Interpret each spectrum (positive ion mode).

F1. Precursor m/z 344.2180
86.097 100 C5H12N+
327.081 77
128.107 65 C7H14NO+
155.060 59 C10H7N2+
143.115 47
197.072 47
152.058 47 C7H8N2O2+•
189.127 44
169.075 44 C8H11NO3+•
128.049 29 C9H6N+
Call: Ion formula probably C16H30N3O5+. Retention 862 s.

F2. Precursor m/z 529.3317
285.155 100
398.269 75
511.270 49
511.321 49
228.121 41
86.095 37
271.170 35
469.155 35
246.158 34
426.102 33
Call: Precursor loses H2O to 511.321. Retention 858 s.

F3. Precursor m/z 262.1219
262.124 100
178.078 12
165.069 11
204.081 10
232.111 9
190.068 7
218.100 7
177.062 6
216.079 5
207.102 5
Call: Ion formula probably C18H16NO+. Retention 862 s.

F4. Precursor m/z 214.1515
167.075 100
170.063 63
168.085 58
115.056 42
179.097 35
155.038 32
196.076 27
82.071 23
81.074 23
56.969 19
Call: Composition C12H21O3+; not identified further. The selected precursor is its M+1 isotope peak. Retention 859 s.

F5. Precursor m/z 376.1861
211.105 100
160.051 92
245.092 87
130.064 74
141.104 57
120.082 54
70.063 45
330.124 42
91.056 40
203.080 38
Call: Fragments with one fitting formula: 141.104 C7H13N2O+, 120.082 C8H10N+, 91.056 C7H7+. Commonly read as 120.082 (phenylalanine immonium), 91.056 (benzyl or tropylium), though other structures fit. Retention 860 s.

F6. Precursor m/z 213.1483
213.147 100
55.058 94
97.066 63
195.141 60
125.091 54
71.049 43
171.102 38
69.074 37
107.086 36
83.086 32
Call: Precursor loses C3H6 to 171.102. Fragments with one fitting formula: 107.086 C8H11+, 97.066 C6H9O+, 83.086 C6H11+. Retention 858 s.

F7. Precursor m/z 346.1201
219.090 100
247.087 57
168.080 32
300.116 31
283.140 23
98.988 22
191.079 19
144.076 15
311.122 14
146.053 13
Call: Precursor loses CH2O2 to 300.116. Fragments with one fitting formula: 144.076 C5H10N3O2+. Retention 861 s.

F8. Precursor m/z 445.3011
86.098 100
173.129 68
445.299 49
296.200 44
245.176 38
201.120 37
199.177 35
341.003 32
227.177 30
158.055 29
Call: Ion formula probably C21H41N4O6+. Retention 859 s.

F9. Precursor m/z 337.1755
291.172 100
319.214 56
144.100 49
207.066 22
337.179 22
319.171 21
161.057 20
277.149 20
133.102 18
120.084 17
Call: Precursor loses CH2O2 to 291.172. Fragments with one fitting formula: 133.102 C10H13+. Retention 860 s.

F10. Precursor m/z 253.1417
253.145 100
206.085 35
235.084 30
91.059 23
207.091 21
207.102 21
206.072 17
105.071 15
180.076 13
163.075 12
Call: Precursor loses C2H6O to 207.102. Retention 860 s.

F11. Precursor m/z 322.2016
322.201 100 C18H28NO4+ (precursor)
276.198 52 C17H26NO2+ (loss of CH2O2)
304.194 24 C18H26NO3+ (loss of H2O)
192.134 13
220.132 13
136.075 11 C8H10NO+
233.112 8
122.060 7 C7H8NO+
179.132 7 C11H17NO+•
260.204 7
Call: Ion C18H28NO4+, likely [M+H]+ of C18H27NO4; structure open. Retention 860 s.

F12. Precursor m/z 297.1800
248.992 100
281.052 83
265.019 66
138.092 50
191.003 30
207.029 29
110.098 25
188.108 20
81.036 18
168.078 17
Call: Likely siloxane background ion. A better scan would help confirm this. Retention 862 s.

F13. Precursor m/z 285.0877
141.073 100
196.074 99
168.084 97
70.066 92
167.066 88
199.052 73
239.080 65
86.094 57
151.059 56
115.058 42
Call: Fragments with one fitting formula: 70.066 C4H8N+. Commonly read as 70.066 (proline immonium), though other structures fit. Retention 860 s.

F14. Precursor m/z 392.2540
86.098 100 C5H12N+
199.180 100 C11H23N2O+
120.082 88 C8H10N+
149.022 51
135.118 48 C10H15+
195.141 41
233.166 40 C14H21N2O+
279.172 40 C15H23N2O3+
227.178 30
221.083 28
Call: [M+H]+ of C21H33N3O4; a weak lead is Leu-Leu-Phe, CC(C)CC(N)C(=O)NC(CC(C)C)C(=O)NC(Cc1ccccc1)C(=O)O or something close to it. Likely class: Polypeptides. A better scan would help confirm this. Retention 859 s.
Possible structures for C21H33N3O4 [M+H]+ (probability): 0.19 Leu-Leu-Phe, CC(C)CC(N)C(=O)NC(CC(C)C)C(=O)NC(Cc1ccccc1)C(=O)O; 0.08 Leu-Ile-Phe, CCC(C)C(NC(=O)C(N)CC(C)C)C(=O)NC(Cc1ccccc1)C(=O)O; 0.05 Ile-Leu-Phe, CCC(C)C(N)C(=O)NC(CC(C)C)C(=O)NC(Cc1ccccc1)C(=O)O; 0.05 Ile-Ile-Phe, CCC(C)C(N)C(=O)NC(C(=O)NC(Cc1ccccc1)C(=O)O)C(C)CC; 0.63 something else

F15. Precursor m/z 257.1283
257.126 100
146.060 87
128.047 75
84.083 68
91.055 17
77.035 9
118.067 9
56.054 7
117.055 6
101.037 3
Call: Fragments with one fitting formula: 91.055 C7H7+. Commonly read as 91.055 (benzyl or tropylium), though other structures fit. Retention 861 s.

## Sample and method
Source given for the study: vinegar
Mass spectrometer: Agilent 5977B,  TripleTOF5600
This injection: material: commercial vinegar
Title: Comprehensive Metabolomic Comparison of Five Cereal Vinegars Using Non-Targeted and Chemical Isotope Labeling LC-MS Analysis
Tags: GC-MS, LC-MS
Repository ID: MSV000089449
